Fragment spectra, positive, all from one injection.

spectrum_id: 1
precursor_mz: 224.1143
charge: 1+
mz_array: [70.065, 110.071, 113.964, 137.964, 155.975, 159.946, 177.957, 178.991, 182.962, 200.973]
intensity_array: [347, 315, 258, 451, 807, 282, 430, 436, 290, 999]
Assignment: Small ions: 110.071 C5H8N3+, 70.065 C4H8N+. Possible markers: 110.071 (histidine immonium), 70.065 (proline immonium). No formula scored well. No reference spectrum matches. Retention 5.4 min.

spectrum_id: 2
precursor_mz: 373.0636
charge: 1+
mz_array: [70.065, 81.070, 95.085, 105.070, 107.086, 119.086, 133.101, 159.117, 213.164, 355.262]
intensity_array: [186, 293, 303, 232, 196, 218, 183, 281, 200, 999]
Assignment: Small ions: 159.117 C12H15+, 133.101 C10H13+, 119.086 C9H11+, 107.086 C8H11+, 105.070 C8H9+, 95.085 C7H11+, 81.070 C6H9+, 70.065 C4H8N+. Possible markers: 70.065 (proline immonium). No formula scored well. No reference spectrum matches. Retention 6.0 min.

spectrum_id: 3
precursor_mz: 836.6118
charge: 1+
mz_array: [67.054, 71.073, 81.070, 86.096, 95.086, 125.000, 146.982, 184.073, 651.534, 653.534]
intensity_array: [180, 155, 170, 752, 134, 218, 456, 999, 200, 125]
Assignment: Small ions: 95.086 C7H11+, 86.096 C5H12N+, 81.070 C6H9+, 67.054 C5H7+. No formula scored well. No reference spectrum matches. Retention 5.6 min.

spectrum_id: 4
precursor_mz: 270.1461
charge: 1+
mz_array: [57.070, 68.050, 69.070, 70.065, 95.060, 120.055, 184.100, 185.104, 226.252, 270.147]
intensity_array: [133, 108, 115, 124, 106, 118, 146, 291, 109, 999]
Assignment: Tentative composition C13H16N7+. This ion alone may not settle the call. Estimated probability 0.84. Retention 5.3 min.
Assigned peaks: 57.070 = C4H9+; 68.050 = C4H6N+; 69.070 = C5H9+; 70.065 = C4H8N+; 95.060 = C5H7N2+; 120.055 = C6H6N3+; 270.147 = precursor

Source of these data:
Source: Mus musculus
Instrument: Q Exactive
Run details: health: Chagas disease; time: 12 days post infection; material: cecum tissue; method: reverse phase C8, positive ESI, Q Exactive Plus, ddMS2; treatment: Trypanosoma cruzi infection
Dataset: Mice GIMap Large-Intestine Positive
